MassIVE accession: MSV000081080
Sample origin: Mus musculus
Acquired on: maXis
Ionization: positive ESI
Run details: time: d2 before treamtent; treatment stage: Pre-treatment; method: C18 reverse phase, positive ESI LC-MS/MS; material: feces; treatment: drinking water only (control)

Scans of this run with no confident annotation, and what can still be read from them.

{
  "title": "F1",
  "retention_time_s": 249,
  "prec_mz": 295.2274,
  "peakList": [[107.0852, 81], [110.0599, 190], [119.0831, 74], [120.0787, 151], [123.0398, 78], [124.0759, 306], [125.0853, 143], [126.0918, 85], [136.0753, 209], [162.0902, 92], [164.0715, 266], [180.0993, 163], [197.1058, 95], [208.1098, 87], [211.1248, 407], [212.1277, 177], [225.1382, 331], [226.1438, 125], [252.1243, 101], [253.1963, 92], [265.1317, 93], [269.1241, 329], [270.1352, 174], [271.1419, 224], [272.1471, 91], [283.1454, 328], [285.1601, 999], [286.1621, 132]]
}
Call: Best ion formula, uncertain: C18H31O3+. A better scan would help confirm this. Much of the strong signal is not assigned to this ion.

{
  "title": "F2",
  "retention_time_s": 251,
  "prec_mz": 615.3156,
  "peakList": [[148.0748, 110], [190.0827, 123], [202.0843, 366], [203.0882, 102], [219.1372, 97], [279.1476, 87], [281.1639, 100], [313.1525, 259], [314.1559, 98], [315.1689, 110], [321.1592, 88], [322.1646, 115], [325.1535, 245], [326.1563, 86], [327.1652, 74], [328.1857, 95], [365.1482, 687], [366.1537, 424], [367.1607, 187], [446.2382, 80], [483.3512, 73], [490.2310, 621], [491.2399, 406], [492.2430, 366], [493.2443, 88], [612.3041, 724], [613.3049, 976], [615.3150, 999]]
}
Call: Composition C33H44N4NaO6+; not identified further. Estimated probability 0.96.
Peaks:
m/z 148.0748 C9H10NO+
m/z 202.0843 C10H13NNaO2+
m/z 219.1372 C14H19O2+
m/z 281.1639 C18H21N2O+
m/z 313.1525 C16H22N2NaO3+
m/z 321.1592 C20H21N2O2+
m/z 322.1646 C17H24NO5+
m/z 615.3150 C33H44N4NaO6+ precursor

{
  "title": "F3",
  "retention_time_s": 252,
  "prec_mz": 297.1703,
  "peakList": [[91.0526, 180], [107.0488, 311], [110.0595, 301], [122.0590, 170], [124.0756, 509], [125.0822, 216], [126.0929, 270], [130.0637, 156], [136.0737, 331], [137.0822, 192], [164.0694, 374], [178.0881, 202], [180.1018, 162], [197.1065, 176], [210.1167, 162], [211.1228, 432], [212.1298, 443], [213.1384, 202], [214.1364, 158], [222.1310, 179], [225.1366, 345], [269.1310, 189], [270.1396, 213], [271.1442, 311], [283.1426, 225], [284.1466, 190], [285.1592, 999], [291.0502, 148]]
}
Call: By mass alone: 124.0756 C7H10NO+.

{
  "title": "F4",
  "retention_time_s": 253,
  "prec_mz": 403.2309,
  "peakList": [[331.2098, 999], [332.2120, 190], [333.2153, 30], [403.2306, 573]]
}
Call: Ion C18H36NaO8+, likely [M+Na]+ of C18H36O8; structure open. Estimated probability 0.85.
Possible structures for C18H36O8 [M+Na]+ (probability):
CC(O)COC(C)COC(C)COC(C)COC(C)COCCC(=O)O: 30%
CCC(C)COCCOCCOCCOCCOCCOCCC(=O)O: 12%
CC(O)COC(C)COC(C)COC(C)COC(C)COC(C)C(=O)O (in silico): 3%
something else: 55%

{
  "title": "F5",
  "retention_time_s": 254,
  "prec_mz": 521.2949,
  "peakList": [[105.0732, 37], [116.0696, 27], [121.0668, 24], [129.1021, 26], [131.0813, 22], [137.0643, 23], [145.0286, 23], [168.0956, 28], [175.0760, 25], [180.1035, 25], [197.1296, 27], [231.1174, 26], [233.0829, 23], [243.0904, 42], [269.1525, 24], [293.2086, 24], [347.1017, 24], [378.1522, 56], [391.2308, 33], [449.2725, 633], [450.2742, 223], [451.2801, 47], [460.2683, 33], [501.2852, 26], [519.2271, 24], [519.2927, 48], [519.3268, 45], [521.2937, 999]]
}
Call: Best ion formula, uncertain: C24H42N4NaO7+. Estimated probability 0.52.
Peaks:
m/z 116.0696 C5H10NO2+
m/z 129.1021 C6H13N2O+
m/z 231.1174 C18H15+
m/z 243.0904 C17H11N2+
m/z 378.1522 C17H25NNaO7+
m/z 391.2308 C18H32N4NaO4+
m/z 449.2725 C21H38N4NaO5+ (C3H4O2 lost)
m/z 521.2937 C24H42N4NaO7+ precursor

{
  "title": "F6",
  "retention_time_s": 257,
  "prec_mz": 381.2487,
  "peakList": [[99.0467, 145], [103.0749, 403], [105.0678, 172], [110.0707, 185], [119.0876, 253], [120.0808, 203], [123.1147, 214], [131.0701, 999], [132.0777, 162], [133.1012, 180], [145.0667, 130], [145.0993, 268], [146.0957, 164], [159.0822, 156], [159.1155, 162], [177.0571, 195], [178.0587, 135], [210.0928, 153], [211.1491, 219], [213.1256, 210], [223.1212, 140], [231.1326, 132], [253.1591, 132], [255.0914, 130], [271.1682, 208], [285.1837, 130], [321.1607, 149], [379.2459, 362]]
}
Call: By mass alone: 146.0957 C10H12N+, 133.1012 C10H13+, 131.0701 C6H11O3+, 120.0808 C8H10N+, 110.0707 C5H8N3+.

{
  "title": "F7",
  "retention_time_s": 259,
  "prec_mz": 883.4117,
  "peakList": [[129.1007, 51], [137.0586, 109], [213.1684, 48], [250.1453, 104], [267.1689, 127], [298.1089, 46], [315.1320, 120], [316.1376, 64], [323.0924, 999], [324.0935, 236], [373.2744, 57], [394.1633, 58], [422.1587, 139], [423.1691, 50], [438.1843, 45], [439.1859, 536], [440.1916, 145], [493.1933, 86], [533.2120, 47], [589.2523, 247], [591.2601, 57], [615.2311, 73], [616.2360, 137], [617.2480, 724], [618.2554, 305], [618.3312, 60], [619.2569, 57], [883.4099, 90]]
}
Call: Tentatively Velpatasvir, COCC1CC(c2ncc(-c3ccc4c(c3)COc3cc5c(ccc6nc(C7CCC(C)N7C(=O)C(NC(=O)OC)C(C)C)[nH]c65)cc3-4)[nH]2)N(C(=O)C(NC(=O)OC)c2ccccc2)C1 (C49H54N8O8, [M+H]+). Another ion of the same compound would help confirm this. Estimated probability 0.65.
Peaks:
m/z 137.0586 C6H7N3O+•
m/z 250.1453 C17H18N2+•
m/z 315.1320 C13H15N8O2+
m/z 373.2744 C24H37O3+
m/z 438.1843 C32H24NO+
m/z 616.2360 C39H30N5O3+
m/z 618.2554 C32H36N5O8+
m/z 883.4099 C49H55N8O8+ precursor

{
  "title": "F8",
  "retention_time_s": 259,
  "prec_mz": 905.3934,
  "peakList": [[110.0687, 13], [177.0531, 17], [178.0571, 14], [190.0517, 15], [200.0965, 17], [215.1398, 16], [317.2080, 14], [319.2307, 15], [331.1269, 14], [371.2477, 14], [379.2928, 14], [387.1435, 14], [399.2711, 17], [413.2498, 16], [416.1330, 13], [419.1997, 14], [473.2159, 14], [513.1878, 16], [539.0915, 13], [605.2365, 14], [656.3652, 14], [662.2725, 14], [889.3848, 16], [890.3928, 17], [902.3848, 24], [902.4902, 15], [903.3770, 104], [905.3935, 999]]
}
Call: Best ion formula, uncertain: C49H54N8NaO8+. A better scan would help confirm this. Estimated probability 0.83.
Peaks:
m/z 110.0687 C3H9N3Na+
m/z 177.0531 C8H7N3O2+•
m/z 905.3935 C49H54N8NaO8+ precursor

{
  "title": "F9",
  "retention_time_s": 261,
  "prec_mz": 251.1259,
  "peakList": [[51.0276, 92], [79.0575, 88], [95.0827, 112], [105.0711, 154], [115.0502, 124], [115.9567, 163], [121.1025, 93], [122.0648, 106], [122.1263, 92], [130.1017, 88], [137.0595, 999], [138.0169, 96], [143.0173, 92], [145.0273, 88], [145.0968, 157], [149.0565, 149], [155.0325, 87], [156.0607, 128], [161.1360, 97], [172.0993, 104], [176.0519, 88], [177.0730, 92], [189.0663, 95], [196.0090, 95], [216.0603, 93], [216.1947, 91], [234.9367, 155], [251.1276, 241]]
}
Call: Best ion formula, uncertain: C12H20NaO4+. A better scan would help confirm this. Estimated probability 0.75.
Peaks:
m/z 137.0595 C8H9O2+
m/z 149.0565 C7H10NaO2+
m/z 251.1276 C12H20NaO4+ precursor

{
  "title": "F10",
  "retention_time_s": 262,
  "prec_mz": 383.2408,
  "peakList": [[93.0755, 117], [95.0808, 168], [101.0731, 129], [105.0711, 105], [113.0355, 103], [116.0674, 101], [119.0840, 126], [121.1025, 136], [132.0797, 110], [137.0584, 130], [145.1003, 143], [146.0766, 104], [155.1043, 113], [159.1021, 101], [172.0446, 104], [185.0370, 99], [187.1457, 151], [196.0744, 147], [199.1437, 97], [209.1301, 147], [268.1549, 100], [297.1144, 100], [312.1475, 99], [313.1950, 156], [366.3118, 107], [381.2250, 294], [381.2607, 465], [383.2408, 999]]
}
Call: By mass alone: 159.1021 C8H15O3+, 145.1003 C11H13+.

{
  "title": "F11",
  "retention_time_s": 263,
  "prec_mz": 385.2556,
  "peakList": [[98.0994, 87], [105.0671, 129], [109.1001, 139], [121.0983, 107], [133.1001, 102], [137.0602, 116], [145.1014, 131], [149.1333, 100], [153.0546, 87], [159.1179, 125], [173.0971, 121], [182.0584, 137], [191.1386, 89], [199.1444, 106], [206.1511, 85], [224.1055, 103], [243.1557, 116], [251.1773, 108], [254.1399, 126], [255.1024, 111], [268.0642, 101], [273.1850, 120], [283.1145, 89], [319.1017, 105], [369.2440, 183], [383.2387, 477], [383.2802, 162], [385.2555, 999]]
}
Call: By mass alone: 153.0546 C8H9O3+, 145.1014 C11H13+, 137.0602 C8H9O2+.

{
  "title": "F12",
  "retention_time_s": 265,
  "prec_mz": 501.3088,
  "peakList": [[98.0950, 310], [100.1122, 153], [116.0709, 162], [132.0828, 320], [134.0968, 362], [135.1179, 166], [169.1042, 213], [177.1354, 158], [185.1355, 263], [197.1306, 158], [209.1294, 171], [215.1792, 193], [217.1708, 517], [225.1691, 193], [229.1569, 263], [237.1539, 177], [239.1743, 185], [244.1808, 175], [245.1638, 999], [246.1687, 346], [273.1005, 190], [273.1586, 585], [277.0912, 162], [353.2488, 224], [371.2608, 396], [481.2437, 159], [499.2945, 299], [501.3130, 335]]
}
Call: By mass alone: 134.0968 C9H12N+, 116.0709 C5H10NO2+, 100.1122 C6H14N+.

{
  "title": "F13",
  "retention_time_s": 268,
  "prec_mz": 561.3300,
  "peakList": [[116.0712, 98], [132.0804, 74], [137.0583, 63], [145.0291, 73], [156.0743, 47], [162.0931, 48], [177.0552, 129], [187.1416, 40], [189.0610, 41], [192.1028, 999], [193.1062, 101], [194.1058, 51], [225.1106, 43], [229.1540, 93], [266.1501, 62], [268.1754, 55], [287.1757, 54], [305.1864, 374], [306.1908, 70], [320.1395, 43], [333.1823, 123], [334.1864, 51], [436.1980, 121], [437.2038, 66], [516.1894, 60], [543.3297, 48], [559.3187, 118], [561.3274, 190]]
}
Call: Composition C29H45N4O7+; not identified further. A better scan would help confirm this.

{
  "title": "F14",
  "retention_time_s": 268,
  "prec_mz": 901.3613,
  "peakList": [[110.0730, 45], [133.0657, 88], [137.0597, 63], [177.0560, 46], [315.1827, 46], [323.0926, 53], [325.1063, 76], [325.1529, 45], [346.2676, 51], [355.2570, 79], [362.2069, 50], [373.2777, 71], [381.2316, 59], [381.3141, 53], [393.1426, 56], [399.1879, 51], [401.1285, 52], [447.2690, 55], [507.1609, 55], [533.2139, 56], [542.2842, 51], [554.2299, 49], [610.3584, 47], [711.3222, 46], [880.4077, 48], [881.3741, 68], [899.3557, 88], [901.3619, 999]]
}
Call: Best ion formula, uncertain: C48H54N4NaO12+. Another ion of the same compound would help confirm this. Estimated probability 0.71.
Peaks:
m/z 137.0597 C8H9O2+
m/z 373.2777 C16H38N4NaO4+

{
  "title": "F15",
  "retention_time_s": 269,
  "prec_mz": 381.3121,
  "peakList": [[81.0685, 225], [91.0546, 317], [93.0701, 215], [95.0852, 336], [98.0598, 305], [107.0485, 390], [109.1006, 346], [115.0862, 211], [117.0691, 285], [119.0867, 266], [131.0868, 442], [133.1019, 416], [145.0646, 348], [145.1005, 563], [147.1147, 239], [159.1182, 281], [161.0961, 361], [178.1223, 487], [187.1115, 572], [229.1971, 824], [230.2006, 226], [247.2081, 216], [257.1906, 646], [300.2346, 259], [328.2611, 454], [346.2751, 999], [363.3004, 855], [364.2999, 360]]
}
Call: Best ion formula, uncertain: C22H41N2O3+. Estimated probability 0.69.
Peaks:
m/z 91.0546 C7H7+
m/z 93.0701 C7H9+
m/z 95.0852 C7H11+
m/z 98.0598 C5H8NO+
m/z 107.0485 C7H7O+
m/z 109.1006 C8H13+
m/z 115.0862 C5H11N2O+
m/z 117.0691 C9H9+
m/z 133.1019 C10H13+
m/z 145.0646 C10H9O+
m/z 145.1005 C11H13+
m/z 161.0961 C11H13O+
m/z 178.1223 C11H16NO+
m/z 187.1115 C13H15O+
m/z 346.2751 C22H36NO2+ (H2O + NH3 lost)
m/z 363.3004 C22H39N2O2+ (H2O lost)
